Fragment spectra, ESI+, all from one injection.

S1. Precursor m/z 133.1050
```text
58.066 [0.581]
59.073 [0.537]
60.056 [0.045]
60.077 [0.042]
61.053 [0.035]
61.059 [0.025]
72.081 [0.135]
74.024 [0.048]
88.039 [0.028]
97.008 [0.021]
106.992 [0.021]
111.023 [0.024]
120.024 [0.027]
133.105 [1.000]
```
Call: Ion formula probably C6H14NO2+. The selected precursor is its M+1 isotope peak. Elutes at 18 s.

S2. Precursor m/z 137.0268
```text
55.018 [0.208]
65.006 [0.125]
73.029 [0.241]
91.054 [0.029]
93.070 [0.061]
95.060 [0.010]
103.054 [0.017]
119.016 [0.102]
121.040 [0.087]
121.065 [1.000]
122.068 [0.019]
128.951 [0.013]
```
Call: Ion formula C4H9O3S+; adduct and structure open. Much of the strong signal is not assigned to this ion. Elutes at 19 s.

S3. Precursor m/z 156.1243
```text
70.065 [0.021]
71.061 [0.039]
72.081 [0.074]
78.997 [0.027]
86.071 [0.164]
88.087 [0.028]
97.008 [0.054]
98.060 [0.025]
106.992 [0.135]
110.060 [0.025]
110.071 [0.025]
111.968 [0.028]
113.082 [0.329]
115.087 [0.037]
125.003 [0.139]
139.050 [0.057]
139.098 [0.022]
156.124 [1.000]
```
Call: Small ions: 139.098 C6H11N4+, 115.087 C5H11N2O+, 113.082 C4H9N4+, 110.071 C5H8N3+, 98.060 C5H8NO+, 88.087 C3H10N3+, 86.071 C3H8N3+, 71.061 C3H7N2+. No confident formula. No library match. Elutes at 22 s.

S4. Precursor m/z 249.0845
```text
84.044 [0.030] C4H6NO+
84.081 [0.041] C5H10N+
84.960 [0.027]
86.096 [0.032] C5H12N+
113.021 [0.038] C3H6NaO3+
121.065 [0.027] C8H9O+
125.108 [0.035] C7H13N2+
126.055 [0.056] C6H8NO2+
126.091 [0.033] C7H12NO+
138.055 [0.037] C7H8NO2+
185.129 [0.056]
186.076 [0.026] C8H12NO4+ loss of C2H2NNa
192.911 [0.026]
202.086 [0.053]
203.939 [0.025]
224.928 [0.038]
226.923 [0.052]
249.085 [1.000] C10H14N2NaO4+ (precursor)
```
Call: Ion formula probably C10H14N2NaO4+. Elutes at 25 s.

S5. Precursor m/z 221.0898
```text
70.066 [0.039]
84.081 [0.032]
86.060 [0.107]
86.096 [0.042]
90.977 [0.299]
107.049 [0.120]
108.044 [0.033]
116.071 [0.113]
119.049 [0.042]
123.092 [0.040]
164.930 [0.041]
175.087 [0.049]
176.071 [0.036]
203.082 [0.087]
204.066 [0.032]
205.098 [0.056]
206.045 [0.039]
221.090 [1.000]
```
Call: Ion formula C9H14N2NaO3+; adduct and structure open. Another ion of the same compound would help confirm this. Elutes at 27 s.

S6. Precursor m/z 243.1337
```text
70.065 [0.122] C4H8N+
84.081 [0.341] C5H10N+
86.097 [0.133] C5H12N+
99.044 [0.138] C5H7O2+
117.055 [0.135] C5H9O3+
121.065 [1.000] C8H9O+
127.050 [0.897] C5H7N2O2+
128.107 [0.109] C7H14NO+
136.039 [0.145]
154.050 [0.324] C7H8NO3+ loss of C4H11NO
179.118 [0.291] C10H15N2O+ loss of CH2O2 + H2O
181.097 [0.648] C9H13N2O2+ loss of C2H6O2
183.113 [0.091] C9H15N2O2+ loss of C2H4O2
197.129 [0.477] C10H17N2O2+ loss of CH2O2
207.113 [0.118] C11H15N2O2+ loss of 2 H2O
225.123 [0.179] C11H17N2O3+ loss of H2O
226.107 [0.115] C11H16NO4+ loss of NH3
243.133 [0.519] C11H19N2O4+ (precursor)
```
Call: Likely formula C11H18N2O4 ([M+H]+, ion C11H19N2O4+). Elutes at 29 s.

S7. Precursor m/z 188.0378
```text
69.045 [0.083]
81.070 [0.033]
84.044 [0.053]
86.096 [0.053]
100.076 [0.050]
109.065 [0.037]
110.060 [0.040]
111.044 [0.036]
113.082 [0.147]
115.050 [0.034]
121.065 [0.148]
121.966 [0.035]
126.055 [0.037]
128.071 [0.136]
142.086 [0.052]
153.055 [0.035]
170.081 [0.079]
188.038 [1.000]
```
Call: Small ions: 128.071 C6H10NO2+, 126.055 C6H8NO2+, 115.050 C4H7N2O2+, 111.044 C6H7O2+, 110.060 C6H8NO+, 109.065 C7H9O+, 100.076 C5H10NO+, 84.044 C4H6NO+, 81.070 C6H9+. Possible markers: 84.044 (glutamate or glutamine fragment). No confident formula. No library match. Elutes at 34 s.

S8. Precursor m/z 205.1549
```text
55.935 [0.019]
67.886 [0.024]
86.096 [0.036]
90.977 [0.083]
100.076 [1.000] C5H10NO+
100.911 [0.021]
101.079 [0.052]
116.053 [0.066]
128.951 [0.049]
142.087 [0.058] C7H12NO2+ loss of C2H9NO
160.097 [0.129] C7H14NO3+ loss of C2H7N
163.940 [0.079]
166.001 [0.023]
169.086 [0.037]
169.141 [0.030]
188.129 [0.025]
```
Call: Ion formula probably C9H21N2O3+. Another ion of the same compound would help confirm this. Elutes at 36 s.

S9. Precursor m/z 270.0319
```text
113.082 [0.049]
122.072 [0.063]
126.092 [0.128]
127.039 [0.301] C6H7O3+
151.039 [0.061]
152.023 [1.000] C4H4FN3NaO+
153.027 [0.050]
165.055 [0.117]
168.077 [0.155] C7H10N3O2+
183.066 [0.079]
193.073 [0.097]
207.065 [0.061]
225.076 [0.072]
235.060 [0.067]
238.130 [0.393]
248.900 [0.075]
253.071 [0.086]
270.032 [0.732] C8H10FN3NaO3S+ (precursor)
```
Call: Tentatively Emtricitabine, Nc1nc(=O)n(C2CSC(CO)O2)cc1F (C8H10FN3O3S, [M+Na]+). Likely class: Nucleoside and nucleotide analogues. Elutes at 37 s.
Possible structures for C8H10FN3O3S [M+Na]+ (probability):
  Emtricitabine, Nc1nc(=O)n(C2CSC(CO)O2)cc1F, p=0.58
  something else, p=0.42

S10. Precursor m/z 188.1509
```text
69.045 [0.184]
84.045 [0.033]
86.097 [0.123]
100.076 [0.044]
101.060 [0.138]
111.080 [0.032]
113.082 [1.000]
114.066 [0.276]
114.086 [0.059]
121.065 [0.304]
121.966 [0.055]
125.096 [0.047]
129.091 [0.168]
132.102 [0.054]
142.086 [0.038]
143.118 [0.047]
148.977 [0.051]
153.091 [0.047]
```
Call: Small ions: 132.102 C6H14NO2+, 129.091 C7H13O2+, 114.066 C4H8N3O+, 113.082 C4H9N4+, 69.045 C3H5N2+. No confident formula. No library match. Elutes at 38 s.

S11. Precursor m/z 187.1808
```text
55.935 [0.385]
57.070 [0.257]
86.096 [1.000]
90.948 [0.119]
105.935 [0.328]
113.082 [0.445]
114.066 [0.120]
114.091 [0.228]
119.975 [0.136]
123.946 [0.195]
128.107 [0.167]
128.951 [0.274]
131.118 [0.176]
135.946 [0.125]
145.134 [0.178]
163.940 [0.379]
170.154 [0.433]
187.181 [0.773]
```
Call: Ion formula C10H23N2O+; adduct and structure open. A better scan would help confirm this. Elutes at 41 s.

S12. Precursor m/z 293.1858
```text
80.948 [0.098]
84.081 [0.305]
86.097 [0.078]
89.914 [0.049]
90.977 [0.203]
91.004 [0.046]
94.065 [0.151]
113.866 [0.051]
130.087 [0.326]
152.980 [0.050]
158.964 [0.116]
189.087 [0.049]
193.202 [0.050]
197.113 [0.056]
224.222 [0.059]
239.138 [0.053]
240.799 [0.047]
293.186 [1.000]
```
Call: Likely formula C16H24N2O3 ([M+H]+, ion C16H25N2O3+). Elutes at 41 s.

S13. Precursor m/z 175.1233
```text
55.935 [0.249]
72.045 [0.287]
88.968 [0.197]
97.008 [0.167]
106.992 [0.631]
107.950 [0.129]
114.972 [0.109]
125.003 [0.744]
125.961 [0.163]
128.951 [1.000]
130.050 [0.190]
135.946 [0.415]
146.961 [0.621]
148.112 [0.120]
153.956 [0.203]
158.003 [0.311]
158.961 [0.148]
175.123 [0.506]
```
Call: Ion formula probably C11H15N2+. May be an in-source fragment. Much of the strong signal is not assigned to this ion. Elutes at 46 s.

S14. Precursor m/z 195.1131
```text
70.065 [0.573] C4H8N+
73.029 [0.072] C3H5O2+
83.930 [0.073]
84.081 [0.127] C5H10N+
89.060 [0.253]
95.060 [0.071] C5H7N2+
98.060 [0.102] C5H8NO+ loss of C5H7NO
112.087 [0.225]
125.964 [0.079]
126.066 [0.073]
126.972 [0.086]
131.951 [0.099]
135.044 [0.078] C8H7O2+ loss of C2H8N2
149.962 [0.134]
155.974 [0.058]
172.952 [0.062]
172.978 [0.125]
195.113 [1.000] C10H15N2O2+ (precursor)
```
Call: Likely formula C10H14N2O2 ([M+H]+, ion C10H15N2O2+). Elutes at 49 s.
Possible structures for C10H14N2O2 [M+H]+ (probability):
  O=C1C2CCCN2C(=O)C2CCCN12, p=0.50
  C=CCC1NC(=O)C2CCCN2C1=O, p=0.04
  O=C1NC2(CCC2)C(=O)N2CCCC12, p=0.03
  something else, p=0.43

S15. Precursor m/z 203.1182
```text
70.065 [0.095] C4H8N+
81.070 [0.075] C6H9+
83.060 [1.000] C4H7N2+
90.977 [0.142]
109.065 [0.341] C7H9O+ loss of C5H6N2
116.071 [0.121]
121.065 [0.959] C8H9O+ loss of C4H6N2
122.068 [0.100]
123.080 [0.074] C8H11O+ loss of C4H4N2
127.076 [0.077]
128.951 [0.160]
154.086 [0.249]
163.940 [0.182]
168.102 [0.141]
169.086 [0.281]
186.091 [0.066] C12H12NO+ loss of NH3
186.112 [0.076]
203.118 [0.842] C12H15N2O+ (precursor)
```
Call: Ion formula probably C12H15N2O+. The call may need more than this one scan. Elutes at 49 s.
Possible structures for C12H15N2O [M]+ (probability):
  4-[2-(3-methylimidazol-3-ium-1-yl)ethyl]phenol, C[n+]1ccn(CCc2ccc(O)cc2)c1, p=0.14
  something else, p=0.86

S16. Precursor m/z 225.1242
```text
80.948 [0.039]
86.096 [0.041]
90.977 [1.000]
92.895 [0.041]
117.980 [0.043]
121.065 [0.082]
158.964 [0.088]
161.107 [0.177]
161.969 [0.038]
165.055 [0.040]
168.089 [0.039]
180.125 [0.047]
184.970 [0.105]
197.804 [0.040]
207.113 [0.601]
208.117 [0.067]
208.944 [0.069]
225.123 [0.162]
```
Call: Ion formula C11H17N2O3+; adduct and structure open. A better scan would help confirm this. Much of the strong signal is not assigned to this ion. Elutes at 58 s.

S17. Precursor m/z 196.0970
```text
73.029 [0.078] C3H5O2+
74.060 [0.095] C3H8NO+
89.060 [0.160] C4H9O2+
119.951 [0.054]
125.035 [0.056]
125.965 [0.054]
126.972 [0.081]
131.951 [0.065]
137.060 [1.000] C8H9O2+ (piece *CCc1ccc(O)c(O)c1)
138.064 [0.068]
149.962 [0.096]
151.087 [0.055]
154.086 [0.171] C8H12NO2+ loss of C2H2O
155.975 [0.070]
172.978 [0.113]
174.985 [0.091]
179.082 [0.053]
196.097 [0.111] C10H14NO3+ (precursor)
```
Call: Likely N-Acetyldopamine, CC(=O)NCCc1ccc(O)c(O)c1 (C10H13NO3, [M+H]+). A better scan would help confirm this. Elutes at 63 s.
Possible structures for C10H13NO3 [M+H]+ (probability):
  N-Acetyldopamine, CC(=O)NCCc1ccc(O)c(O)c1, p=0.71
  something else, p=0.29

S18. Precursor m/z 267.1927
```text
60.056 [0.071]
88.087 [0.495] C3H10N3+
97.065 [0.030] C6H9O+
113.082 [0.059] C4H9N4+
114.091 [0.487] C6H12NO+
124.087 [0.054] C6H10N3+
152.118 [0.225] C8H14N3+
155.118 [0.029] C8H15N2O+
180.113 [0.253] C9H14N3O+ loss of C3H9N3
181.117 [0.044]
197.140 [0.107] C9H17N4O+ loss of C3H6N2
204.066 [0.052]
208.145 [0.319] C11H18N3O+ loss of CH5N3
209.147 [0.044]
217.032 [0.031]
222.135 [0.059] C10H16N5O+ loss of C2H7N
250.166 [0.053] C12H20N5O+ loss of NH3
267.193 [1.000] C12H23N6O+ (precursor)
```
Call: Likely formula C12H22N6O ([M+H]+, ion C12H23N6O+). Elutes at 66 s.

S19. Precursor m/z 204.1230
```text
81.070 [0.115] C6H9+
83.061 [0.198]
83.086 [0.240] C6H11+
90.977 [0.331]
91.889 [0.096]
109.065 [0.415] C7H9O+ loss of C2H9NO3
121.065 [0.259] C8H9O+ loss of CH9NO3
126.092 [1.000] C7H12NO+ loss of C2H6O3
127.095 [0.104]
128.951 [0.237]
140.144 [0.102]
154.086 [0.261] C8H12NO2+ loss of CH6O2
158.154 [0.487]
163.940 [0.250]
169.086 [0.430] C9H13O3+ loss of H2O + NH3
176.972 [0.101]
181.951 [0.135]
204.122 [0.108] C9H18NO4+ (precursor)
```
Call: Ion formula C9H18NO4+; adduct and structure open. A better scan would help confirm this. Elutes at 75 s.

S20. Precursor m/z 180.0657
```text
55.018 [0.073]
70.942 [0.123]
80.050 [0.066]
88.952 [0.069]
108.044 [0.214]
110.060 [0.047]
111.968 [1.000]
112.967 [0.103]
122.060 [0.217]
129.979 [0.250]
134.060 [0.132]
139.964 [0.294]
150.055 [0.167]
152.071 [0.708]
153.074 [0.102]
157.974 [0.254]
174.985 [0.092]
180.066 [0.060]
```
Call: Ion formula probably C9H10NO3+. Much of the strong signal is not assigned to this ion. Elutes at 96 s.

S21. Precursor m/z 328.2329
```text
89.060 [0.876] C4H9O2+
133.086 [0.793] C6H13O3+
139.094 [0.073]
164.052 [0.062]
177.112 [0.224] C8H17O4+
234.016 [0.107]
235.008 [0.064]
261.008 [0.088]
262.011 [0.130]
264.873 [0.093]
282.884 [0.108]
283.175 [1.000] C12H27O7+ loss of C2H7N
284.178 [0.212]
310.014 [0.086]
311.006 [0.102]
325.763 [0.072]
```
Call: Ion formula probably C14H34NO7+. The call may need more than this one scan. Elutes at 112 s.
Possible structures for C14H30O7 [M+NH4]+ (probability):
  CCC(CO)(CO)COCCOCCOCCOCCO, p=0.26
  something else, p=0.74

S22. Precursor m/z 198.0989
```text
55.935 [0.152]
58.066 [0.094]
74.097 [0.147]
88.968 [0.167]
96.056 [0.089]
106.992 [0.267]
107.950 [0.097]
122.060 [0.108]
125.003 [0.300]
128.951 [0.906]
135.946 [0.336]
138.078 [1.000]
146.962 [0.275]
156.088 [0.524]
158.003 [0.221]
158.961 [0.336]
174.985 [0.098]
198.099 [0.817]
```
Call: Likely formula C7H11N5O2 ([M+H]+, ion C7H12N5O2+). Much of the strong signal is not assigned to this ion. Elutes at 118 s.

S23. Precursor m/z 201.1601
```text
69.070 [0.062] C5H9+
71.050 [0.065] C4H7O+
86.096 [0.365] C5H12N+
114.091 [0.352] C6H12NO+ loss of C4H9NO
115.980 [0.165]
131.118 [1.000] C6H15N2O+ loss of C4H6O
131.975 [0.497]
132.122 [0.073]
132.970 [0.133]
149.985 [0.094]
155.975 [0.069]
156.138 [0.134] C9H18NO+ loss of CH3NO
159.969 [0.185]
160.965 [0.099]
173.165 [0.320] C9H21N2O+ loss of CO
177.956 [0.061]
177.980 [0.089]
201.160 [0.133] C10H21N2O2+ (precursor)
```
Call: Likely formula C10H20N2O2 ([M+H]+, ion C10H21N2O2+). Elutes at 124 s.

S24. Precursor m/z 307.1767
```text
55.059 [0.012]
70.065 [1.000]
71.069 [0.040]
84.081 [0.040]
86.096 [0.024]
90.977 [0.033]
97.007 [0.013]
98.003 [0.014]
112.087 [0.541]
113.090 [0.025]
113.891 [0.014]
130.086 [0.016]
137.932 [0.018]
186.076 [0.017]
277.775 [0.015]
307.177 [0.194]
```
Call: Tentative formulas, best first: C15H23N4O3+ 0.55. If right, neutral C15H22N4O3, [M+H]+. Under C15H23N4O3+: assigned ions: 112.087 C5H10N3+, 70.065 C4H8N+. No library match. Elutes at 125 s.

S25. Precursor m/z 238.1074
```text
89.060 [0.215] C4H9O2+
90.977 [0.042]
108.044 [0.057] C6H6NO+
121.065 [1.000] C8H9O+
122.068 [0.087]
133.086 [0.103] C6H13O3+
136.076 [0.273] C8H10NO+ tyrosine immonium
150.066 [0.107]
162.091 [0.071] C10H12NO+ loss of C2H4O3
165.055 [0.091] C9H9O3+ (piece *C(Cc1ccc(O)cc1)C(=O)O)
175.062 [0.248]
182.082 [0.096] C9H12NO3+ (piece *NC(Cc1ccc(O)cc1)C(=O)O)
192.103 [0.048] C11H14NO2+ loss of CH2O2
203.092 [0.059]
220.097 [0.207] C12H14NO3+ loss of H2O
220.119 [0.234]
221.101 [0.043]
238.107 [0.075] C12H16NO4+ (precursor)
```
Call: Likely 3-(4-hydroxyphenyl)-2-(propanoylamino)propanoic acid, CCC(=O)NC(Cc1ccc(O)cc1)C(=O)O (C12H15NO4, [M+H]+). Likely class: Carboxylic acids and derivatives. Elutes at 127 s.
Possible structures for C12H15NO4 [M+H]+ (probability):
  3-(4-hydroxyphenyl)-2-(propanoylamino)propanoic acid, CCC(=O)NC(Cc1ccc(O)cc1)C(=O)O, p=0.79
  [2-(4-hydroxyphenyl)-1-(propanoylamino)ethyl] formate, CCC(=O)NC(Cc1ccc(O)cc1)OC=O, p=0.07
  something else, p=0.14

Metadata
Source: Homo sapiens
MS platform: Q Exactive
Method: positive mode, Q Exactive
Clinical group: schizophrenia
Material: stool
Dataset: Schizophrenia and aging study
